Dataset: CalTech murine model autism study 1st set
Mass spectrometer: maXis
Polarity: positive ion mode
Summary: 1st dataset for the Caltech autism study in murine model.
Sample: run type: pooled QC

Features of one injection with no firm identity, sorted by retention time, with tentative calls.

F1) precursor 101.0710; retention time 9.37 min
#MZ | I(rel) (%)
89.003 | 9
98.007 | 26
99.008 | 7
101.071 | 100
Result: Ion formula probably C4H9N2O+. This scan alone may not settle the call.

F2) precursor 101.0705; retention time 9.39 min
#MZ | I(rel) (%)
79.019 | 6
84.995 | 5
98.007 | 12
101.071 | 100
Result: Ion formula probably C4H9N2O+.

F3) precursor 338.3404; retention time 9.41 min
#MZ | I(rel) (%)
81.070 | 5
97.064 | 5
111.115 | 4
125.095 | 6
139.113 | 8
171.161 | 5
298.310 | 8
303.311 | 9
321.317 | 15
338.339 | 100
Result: Ion formula probably C22H44NO+.

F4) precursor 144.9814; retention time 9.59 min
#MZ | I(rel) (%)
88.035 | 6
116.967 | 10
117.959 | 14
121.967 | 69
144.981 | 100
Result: Reads as inorganic or metal-containing ion.

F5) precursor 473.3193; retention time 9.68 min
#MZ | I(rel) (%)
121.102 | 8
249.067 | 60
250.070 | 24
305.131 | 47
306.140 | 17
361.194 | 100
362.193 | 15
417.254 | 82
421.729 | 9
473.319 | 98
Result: Likely formula C29H45O3P ([M+H]+, ion C29H46O3P+).
Peaks:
- m/z 473.319 C29H46O3P+ precursor
- m/z 417.254 C25H38O3P+
- m/z 361.194 C21H30O3P+
- m/z 305.131 C17H22O3P+
Chance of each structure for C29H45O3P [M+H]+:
- CC(C)(C)c1ccc(OP(C)(=O)Oc2ccc(C(C)(C)C)cc2C(C)(C)C)c(C(C)(C)C)c1, p=0.25
- bis(2,4-ditert-butylphenyl) methyl phosphite, COP(Oc1ccc(C(C)(C)C)cc1C(C)(C)C)Oc1ccc(C(C)(C)C)cc1C(C)(C)C, p=0.14
- Cc1cc(C(C)(C)C)c(OP(O)Oc2ccc(C(C)(C)C)cc2C(C)(C)C)c(C(C)(C)C)c1, p=0.11
- not listed, p=0.50

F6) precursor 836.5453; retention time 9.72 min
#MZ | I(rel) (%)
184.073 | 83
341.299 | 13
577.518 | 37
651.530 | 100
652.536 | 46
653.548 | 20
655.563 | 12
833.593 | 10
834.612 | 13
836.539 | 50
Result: Composition C46H79NO10P+; not identified further.

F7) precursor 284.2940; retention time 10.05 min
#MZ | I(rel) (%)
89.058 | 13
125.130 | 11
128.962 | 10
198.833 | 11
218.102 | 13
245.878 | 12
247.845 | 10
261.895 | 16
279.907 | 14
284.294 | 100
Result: Ion formula probably C18H38NO+. Much of the strong signal is not assigned to this ion.

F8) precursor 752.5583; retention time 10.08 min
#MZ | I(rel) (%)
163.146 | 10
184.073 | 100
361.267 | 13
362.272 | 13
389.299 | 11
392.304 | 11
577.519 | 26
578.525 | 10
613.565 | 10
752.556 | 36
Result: Ion formula probably C43H79NO7P+. Class: Glycerophospholipids.
Peaks:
- m/z 752.556 C43H79NO7P+ precursor
- m/z 577.519 C37H69O4+
- m/z 184.073 C5H15NO4P+

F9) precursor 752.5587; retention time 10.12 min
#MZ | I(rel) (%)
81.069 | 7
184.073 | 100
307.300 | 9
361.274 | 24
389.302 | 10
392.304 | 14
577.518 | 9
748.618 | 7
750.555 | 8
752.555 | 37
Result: Ion formula probably C43H79NO7P+.
Peaks:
- m/z 752.555 C43H79NO7P+ precursor
- m/z 577.518 C37H69O4+
- m/z 389.302 C25H41O3+
- m/z 361.274 C23H37O3+
- m/z 307.300 C21H39O+
- m/z 184.073 C5H15NO4P+
- m/z 81.069 C6H9+

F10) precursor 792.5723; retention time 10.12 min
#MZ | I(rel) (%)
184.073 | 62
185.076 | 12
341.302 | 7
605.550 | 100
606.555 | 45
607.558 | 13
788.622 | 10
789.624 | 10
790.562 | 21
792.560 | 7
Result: Ion formula probably C42H83NO10P+. This spectrum alone may not be enough to confirm it.
Peaks:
- m/z 605.550 C39H73O4+
- m/z 341.302 C21H41O3+
- m/z 184.073 C5H15NO4P+

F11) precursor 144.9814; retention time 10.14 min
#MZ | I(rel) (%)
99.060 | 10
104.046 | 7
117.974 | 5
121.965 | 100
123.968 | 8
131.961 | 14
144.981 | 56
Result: Reads as inorganic or metal-containing ion.

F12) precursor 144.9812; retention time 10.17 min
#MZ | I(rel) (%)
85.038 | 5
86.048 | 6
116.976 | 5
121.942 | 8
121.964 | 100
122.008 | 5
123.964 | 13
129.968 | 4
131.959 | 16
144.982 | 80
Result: Reads as inorganic or metal-containing ion.

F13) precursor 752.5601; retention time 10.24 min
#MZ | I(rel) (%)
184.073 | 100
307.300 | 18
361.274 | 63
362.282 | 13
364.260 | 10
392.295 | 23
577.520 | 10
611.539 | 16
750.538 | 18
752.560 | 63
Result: Ion formula probably C43H79NO7P+.
Peaks:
- m/z 752.560 C43H79NO7P+ precursor
- m/z 611.539 C41H71O3+
- m/z 392.295 C27H38NO+
- m/z 361.274 C23H37O3+
- m/z 307.300 C21H39O+
- m/z 184.073 C5H15NO4P+

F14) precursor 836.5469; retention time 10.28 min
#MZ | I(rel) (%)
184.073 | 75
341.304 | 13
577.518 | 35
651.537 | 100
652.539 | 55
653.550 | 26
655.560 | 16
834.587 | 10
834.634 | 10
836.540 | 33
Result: Composition C46H79NO10P+; not identified further. Class: Glycerophospholipids.
Peaks:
- m/z 836.540 C46H79NO10P+ precursor
- m/z 653.550 C43H73O4+
- m/z 652.539 C39H75NO4P+
- m/z 577.518 C37H69O4+
- m/z 341.304 C21H41O3+
- m/z 184.073 C5H15NO4P+

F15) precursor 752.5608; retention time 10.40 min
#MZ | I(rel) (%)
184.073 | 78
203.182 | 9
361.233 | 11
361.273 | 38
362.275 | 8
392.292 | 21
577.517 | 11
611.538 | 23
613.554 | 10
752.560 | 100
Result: Ion formula probably C43H79NO7P+. Class: Glycerophospholipids.
Peaks:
- m/z 752.560 C43H79NO7P+ precursor
- m/z 613.554 C41H73O3+
- m/z 611.538 C41H71O3+
- m/z 577.517 C37H69O4+
- m/z 361.273 C23H37O3+
- m/z 184.073 C5H15NO4P+

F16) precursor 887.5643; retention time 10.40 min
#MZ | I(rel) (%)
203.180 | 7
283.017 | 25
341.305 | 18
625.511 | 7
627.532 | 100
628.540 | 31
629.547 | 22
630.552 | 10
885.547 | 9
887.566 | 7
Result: A weak lead: PI 38:4, C47H83O13P, [M+H]+. This scan alone may not settle the call.
Peaks:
- m/z 887.566 C47H84O13P+ precursor
- m/z 629.547 C41H73O4+
- m/z 628.540 C41H72O4+•
- m/z 627.532 C41H71O4+
- m/z 341.305 C21H41O3+
- m/z 203.180 C15H23+

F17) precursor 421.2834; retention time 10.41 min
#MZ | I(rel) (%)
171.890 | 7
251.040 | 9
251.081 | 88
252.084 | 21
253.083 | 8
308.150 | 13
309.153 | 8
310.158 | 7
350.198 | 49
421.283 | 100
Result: Likely formula C27H36N2O2 ([M+H]+, ion C27H37N2O2+). Class: Anthracenes.
Peaks:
- m/z 421.283 C27H37N2O2+ precursor
- m/z 350.198 C22H26N2O2+•
- m/z 308.150 C19H20N2O2+•
- m/z 251.081 C15H11N2O2+
Chance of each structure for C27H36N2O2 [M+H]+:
- 1-(2-ethylhexylamino)-4-(pentylamino)anthracene-9,10-dione, CCCCCNc1ccc(NCC(CC)CCCC)c2c1C(=O)c1ccccc1C2=O, p=0.15
- CCCCC(CC)CNc1ccc(NCCC(C)C)c2c1C(=O)c1ccccc1C2=O, p=0.14
- not listed, p=0.71

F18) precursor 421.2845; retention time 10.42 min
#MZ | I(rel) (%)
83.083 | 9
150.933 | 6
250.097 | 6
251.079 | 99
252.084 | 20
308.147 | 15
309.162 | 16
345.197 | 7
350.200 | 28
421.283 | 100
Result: Likely formula C27H36N2O2 ([M+H]+, ion C27H37N2O2+). Class: Anthracenes.
Peaks:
- m/z 421.283 C27H37N2O2+ precursor
- m/z 350.200 C22H26N2O2+•
- m/z 251.079 C15H11N2O2+
Chance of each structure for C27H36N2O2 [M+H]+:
- 1-(2-ethylhexylamino)-4-(pentylamino)anthracene-9,10-dione, CCCCCNc1ccc(NCC(CC)CCCC)c2c1C(=O)c1ccccc1C2=O, p=0.38
- CCCCC(CC)CNc1ccc(NCCC(C)C)c2c1C(=O)c1ccccc1C2=O, p=0.13
- not listed, p=0.49

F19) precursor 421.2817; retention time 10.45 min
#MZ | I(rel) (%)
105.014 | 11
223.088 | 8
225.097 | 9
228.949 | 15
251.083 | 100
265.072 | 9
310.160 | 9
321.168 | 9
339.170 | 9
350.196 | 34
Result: Composition C27H37N2O2+; not identified further. This scan alone may not settle the call.

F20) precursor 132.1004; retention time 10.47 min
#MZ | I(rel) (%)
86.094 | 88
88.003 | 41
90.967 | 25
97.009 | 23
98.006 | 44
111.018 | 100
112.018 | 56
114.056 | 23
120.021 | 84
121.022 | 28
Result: Composition C6H14NO2+; not identified further. Much of the strong signal is not assigned to this ion.

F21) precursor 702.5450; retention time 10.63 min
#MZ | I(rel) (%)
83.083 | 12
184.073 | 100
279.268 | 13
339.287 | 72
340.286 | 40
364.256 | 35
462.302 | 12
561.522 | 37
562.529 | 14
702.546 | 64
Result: Ion formula probably C39H77NO7P+.
Peaks:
- m/z 702.546 C39H77NO7P+ precursor
- m/z 562.529 C33H73NO3P+
- m/z 561.522 C37H69O3+
- m/z 339.287 C21H39O3+
- m/z 279.268 C19H35O+
- m/z 184.073 C5H15NO4P+

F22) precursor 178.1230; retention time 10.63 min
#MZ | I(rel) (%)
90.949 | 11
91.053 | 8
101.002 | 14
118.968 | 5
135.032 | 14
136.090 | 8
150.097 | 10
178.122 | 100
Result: Composition C11H16NO+; not identified further. This scan alone may not settle the call.

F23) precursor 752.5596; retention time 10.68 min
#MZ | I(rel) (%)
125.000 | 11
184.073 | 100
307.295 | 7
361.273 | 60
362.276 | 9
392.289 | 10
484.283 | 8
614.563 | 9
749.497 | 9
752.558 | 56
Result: Ion formula probably C43H79NO7P+.
Peaks:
- m/z 752.558 C43H79NO7P+ precursor
- m/z 484.283 C25H43NO6P+
- m/z 392.289 C20H43NO4P+
- m/z 361.273 C23H37O3+
- m/z 184.073 C5H15NO4P+
- m/z 125.000 C2H6O4P+

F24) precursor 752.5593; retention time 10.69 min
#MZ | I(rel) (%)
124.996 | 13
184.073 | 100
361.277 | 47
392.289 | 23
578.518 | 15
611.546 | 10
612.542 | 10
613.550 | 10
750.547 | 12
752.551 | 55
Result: Ion formula probably C43H79NO7P+. Class: Glycerophospholipids.
Peaks:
- m/z 752.551 C43H79NO7P+ precursor
- m/z 613.550 C41H73O3+
- m/z 612.542 C37H75NO3P+
- m/z 392.289 C20H43NO4P+
- m/z 361.277 C26H35N+•
- m/z 184.073 C5H15NO4P+

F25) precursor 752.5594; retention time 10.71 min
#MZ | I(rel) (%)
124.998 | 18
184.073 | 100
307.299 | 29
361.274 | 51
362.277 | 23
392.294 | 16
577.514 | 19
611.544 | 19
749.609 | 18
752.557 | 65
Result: Ion formula probably C43H79NO7P+. Class: Glycerophospholipids.
Peaks:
- m/z 752.557 C43H79NO7P+ precursor
- m/z 577.514 C37H69O4+
- m/z 392.294 C27H38NO+
- m/z 361.274 C23H37O3+
- m/z 307.299 C21H39O+
- m/z 184.073 C5H15NO4P+

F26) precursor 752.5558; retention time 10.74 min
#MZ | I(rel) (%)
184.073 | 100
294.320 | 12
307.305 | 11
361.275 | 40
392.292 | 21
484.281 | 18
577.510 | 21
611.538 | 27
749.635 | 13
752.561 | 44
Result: Ion formula probably C43H79NO7P+. Class: Glycerophospholipids.
Peaks:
- m/z 752.561 C43H79NO7P+ precursor
- m/z 611.538 C41H71O3+
- m/z 484.281 C25H43NO6P+
- m/z 184.073 C5H15NO4P+

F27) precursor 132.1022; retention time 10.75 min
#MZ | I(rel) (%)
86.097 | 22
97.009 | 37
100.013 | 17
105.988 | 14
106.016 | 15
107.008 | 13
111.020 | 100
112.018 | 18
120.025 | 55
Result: Composition C6H14NO2+; not identified further. Much of the strong signal is not assigned to this ion.

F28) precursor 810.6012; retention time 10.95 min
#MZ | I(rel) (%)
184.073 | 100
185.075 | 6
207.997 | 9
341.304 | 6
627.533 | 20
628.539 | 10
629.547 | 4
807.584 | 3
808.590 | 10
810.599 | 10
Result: Likely formula C46H84NO8P ([M+H]+, ion C46H85NO8P+). Class: Glycerophospholipids.
Peaks:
- m/z 810.599 C46H85NO8P+ precursor
- m/z 629.547 C41H73O4+
- m/z 627.533 C41H71O4+
- m/z 341.304 C21H41O3+
- m/z 184.073 C5H15NO4P+

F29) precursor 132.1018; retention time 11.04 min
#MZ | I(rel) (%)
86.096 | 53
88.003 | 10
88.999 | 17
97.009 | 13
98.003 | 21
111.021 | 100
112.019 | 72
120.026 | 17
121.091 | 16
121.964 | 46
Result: Composition C6H14NO2+; not identified further. Much of the strong signal is not assigned to this ion.

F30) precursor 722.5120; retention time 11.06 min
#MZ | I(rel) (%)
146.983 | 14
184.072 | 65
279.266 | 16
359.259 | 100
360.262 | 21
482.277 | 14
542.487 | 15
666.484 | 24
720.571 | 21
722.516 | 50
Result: No confident match or formula.

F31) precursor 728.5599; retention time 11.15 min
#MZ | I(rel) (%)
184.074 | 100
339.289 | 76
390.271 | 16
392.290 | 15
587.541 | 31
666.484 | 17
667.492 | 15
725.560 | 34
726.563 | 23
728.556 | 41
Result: Ion formula probably C41H79NO7P+.
Peaks:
- m/z 728.556 C41H79NO7P+ precursor
- m/z 667.492 C38H70NO6P+•
- m/z 666.484 C38H69NO6P+
- m/z 587.541 C39H71O3+
- m/z 392.290 C20H43NO4P+
- m/z 339.289 C21H39O3+
- m/z 184.074 C5H15NO4P+

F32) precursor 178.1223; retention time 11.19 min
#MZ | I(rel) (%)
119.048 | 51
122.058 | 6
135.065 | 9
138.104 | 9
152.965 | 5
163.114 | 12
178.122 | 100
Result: Likely formula C11H15NO ([M+H]+, ion C11H16NO+).
Peaks:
- m/z 178.122 C11H16NO+ precursor
- m/z 122.058 C7H8NO+
- m/z 119.048 C8H7O+

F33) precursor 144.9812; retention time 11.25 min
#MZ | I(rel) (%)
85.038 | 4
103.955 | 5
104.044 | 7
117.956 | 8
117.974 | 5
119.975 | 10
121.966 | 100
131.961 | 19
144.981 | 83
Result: Reads as inorganic or metal-containing ion.

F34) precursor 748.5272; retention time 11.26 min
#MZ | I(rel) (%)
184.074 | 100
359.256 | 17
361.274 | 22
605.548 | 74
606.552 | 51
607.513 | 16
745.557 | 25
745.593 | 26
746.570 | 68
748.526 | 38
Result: Ion formula probably C43H75NO7P+. Class: Glycerophospholipids.
Peaks:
- m/z 748.526 C43H75NO7P+ precursor
- m/z 605.548 C39H73O4+
- m/z 359.256 C23H35O3+
